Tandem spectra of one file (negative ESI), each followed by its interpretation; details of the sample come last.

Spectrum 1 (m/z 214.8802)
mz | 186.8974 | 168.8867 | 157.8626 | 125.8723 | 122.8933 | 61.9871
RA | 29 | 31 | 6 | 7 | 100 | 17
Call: Likely inorganic or metal-containing ion. Observed at 1071 s. CE 30.

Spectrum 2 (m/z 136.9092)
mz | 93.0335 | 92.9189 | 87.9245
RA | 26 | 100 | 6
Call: Likely inorganic or metal-containing ion. This scan alone may not settle the call. Observed at 1071 s. CE 30.

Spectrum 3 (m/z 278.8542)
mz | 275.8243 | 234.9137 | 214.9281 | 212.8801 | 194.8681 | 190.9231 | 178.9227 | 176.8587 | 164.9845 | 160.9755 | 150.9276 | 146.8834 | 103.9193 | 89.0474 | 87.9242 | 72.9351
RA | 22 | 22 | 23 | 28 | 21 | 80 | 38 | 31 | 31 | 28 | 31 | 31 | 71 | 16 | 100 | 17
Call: Likely inorganic or metal-containing ion. Observed at 1071 s. CE 30.

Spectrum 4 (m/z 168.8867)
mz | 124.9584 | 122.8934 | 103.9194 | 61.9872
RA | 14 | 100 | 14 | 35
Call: Likely inorganic or metal-containing ion. Observed at 1072 s. CE 30.

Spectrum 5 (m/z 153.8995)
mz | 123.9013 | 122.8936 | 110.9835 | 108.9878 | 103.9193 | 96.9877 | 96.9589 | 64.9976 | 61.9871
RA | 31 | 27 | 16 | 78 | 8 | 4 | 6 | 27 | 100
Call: Likely inorganic or metal-containing ion. Observed at 1072 s. CE 30.

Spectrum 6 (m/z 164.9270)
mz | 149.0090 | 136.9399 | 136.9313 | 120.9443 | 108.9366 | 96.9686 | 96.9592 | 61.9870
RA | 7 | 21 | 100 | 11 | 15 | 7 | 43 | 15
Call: Likely inorganic or metal-containing ion. Observed at 1073 s. CE 30.

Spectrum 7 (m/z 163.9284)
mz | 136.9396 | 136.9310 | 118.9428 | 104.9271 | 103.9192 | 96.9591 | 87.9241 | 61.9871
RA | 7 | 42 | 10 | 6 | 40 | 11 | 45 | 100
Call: Likely inorganic or metal-containing ion. Observed at 1073 s. CE 30.

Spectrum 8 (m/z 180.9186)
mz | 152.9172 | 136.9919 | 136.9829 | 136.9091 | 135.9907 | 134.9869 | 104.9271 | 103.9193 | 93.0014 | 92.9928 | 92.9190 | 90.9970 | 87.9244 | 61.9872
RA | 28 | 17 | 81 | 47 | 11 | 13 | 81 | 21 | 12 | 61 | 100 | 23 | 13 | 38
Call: Likely inorganic or metal-containing ion. The spectrum may be mixed. Observed at 1073 s. CE 30.

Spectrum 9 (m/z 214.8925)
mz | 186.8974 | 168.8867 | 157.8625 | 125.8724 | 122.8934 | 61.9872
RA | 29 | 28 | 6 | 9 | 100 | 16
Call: Likely inorganic or metal-containing ion. The spectrum may be mixed. Observed at 1073 s. CE 30.

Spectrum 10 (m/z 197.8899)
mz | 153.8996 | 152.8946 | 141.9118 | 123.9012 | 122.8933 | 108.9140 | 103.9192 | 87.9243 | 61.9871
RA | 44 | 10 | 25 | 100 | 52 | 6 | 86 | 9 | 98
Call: Likely inorganic or metal-containing ion. Observed at 1074 s. CE 30.

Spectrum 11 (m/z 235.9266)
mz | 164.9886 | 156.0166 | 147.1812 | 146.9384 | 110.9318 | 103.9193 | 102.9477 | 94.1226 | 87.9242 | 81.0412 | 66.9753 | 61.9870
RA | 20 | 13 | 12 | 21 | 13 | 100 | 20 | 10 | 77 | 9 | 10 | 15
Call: Likely inorganic or metal-containing ion. Observed at 1074 s. CE 30.

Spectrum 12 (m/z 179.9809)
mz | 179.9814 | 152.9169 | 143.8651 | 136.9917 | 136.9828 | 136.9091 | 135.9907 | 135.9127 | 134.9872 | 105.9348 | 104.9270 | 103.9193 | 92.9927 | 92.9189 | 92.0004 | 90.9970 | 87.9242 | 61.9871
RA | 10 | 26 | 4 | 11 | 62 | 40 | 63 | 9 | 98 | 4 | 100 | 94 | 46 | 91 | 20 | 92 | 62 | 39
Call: Likely inorganic or metal-containing ion. The spectrum may be mixed. Observed at 1074 s. CE 30.

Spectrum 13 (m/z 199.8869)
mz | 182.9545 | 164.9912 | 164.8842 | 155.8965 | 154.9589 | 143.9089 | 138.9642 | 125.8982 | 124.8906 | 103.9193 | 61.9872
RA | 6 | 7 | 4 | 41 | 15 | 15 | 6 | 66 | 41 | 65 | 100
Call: Likely inorganic or metal-containing ion. The spectrum may be mixed. Observed at 1074 s. CE 30.

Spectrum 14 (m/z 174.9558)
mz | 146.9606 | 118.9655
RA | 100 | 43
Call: Likely inorganic or metal-containing ion. Observed at 1075 s. CE 30.

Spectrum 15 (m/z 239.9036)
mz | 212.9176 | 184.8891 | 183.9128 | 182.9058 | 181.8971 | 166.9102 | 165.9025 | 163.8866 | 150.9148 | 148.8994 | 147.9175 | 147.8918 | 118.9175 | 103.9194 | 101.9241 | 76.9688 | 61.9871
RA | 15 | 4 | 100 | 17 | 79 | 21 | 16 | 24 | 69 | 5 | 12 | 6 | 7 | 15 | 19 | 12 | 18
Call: Likely inorganic or metal-containing ion. Observed at 1075 s. CE 30.

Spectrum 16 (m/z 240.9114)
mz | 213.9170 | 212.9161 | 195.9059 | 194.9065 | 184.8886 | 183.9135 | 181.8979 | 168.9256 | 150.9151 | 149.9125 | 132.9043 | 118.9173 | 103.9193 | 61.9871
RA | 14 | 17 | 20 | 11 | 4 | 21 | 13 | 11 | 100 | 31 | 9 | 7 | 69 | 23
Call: Likely inorganic or metal-containing ion. Observed at 1076 s. CE 30.

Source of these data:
Mass spectrometer: Thermo Q Exactive Orbitrap
Method: negative mode, reversed phase
Run type: pooled QC
This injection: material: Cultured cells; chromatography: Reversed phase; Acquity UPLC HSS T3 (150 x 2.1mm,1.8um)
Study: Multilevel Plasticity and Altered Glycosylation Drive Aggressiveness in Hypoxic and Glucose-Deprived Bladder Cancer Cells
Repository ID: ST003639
